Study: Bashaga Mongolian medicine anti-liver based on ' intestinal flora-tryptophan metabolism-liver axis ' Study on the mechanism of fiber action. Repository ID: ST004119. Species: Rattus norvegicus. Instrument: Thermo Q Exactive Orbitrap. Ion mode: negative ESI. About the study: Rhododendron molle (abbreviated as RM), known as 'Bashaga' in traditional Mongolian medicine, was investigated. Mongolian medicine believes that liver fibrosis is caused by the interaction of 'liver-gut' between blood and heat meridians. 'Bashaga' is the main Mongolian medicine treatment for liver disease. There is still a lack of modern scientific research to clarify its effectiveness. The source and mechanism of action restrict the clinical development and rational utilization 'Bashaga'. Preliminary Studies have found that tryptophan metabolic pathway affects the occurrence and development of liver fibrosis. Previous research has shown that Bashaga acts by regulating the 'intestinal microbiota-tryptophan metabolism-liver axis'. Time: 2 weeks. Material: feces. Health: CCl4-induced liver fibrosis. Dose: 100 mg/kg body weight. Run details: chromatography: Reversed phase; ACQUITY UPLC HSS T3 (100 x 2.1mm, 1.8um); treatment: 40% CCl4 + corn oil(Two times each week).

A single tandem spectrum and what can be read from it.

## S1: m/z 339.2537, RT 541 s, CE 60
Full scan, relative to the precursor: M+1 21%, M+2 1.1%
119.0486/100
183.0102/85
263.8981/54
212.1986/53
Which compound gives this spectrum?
Best ion formula, uncertain: C20H35O4-. Some main peaks are unassigned, so the spectrum may be mixed.
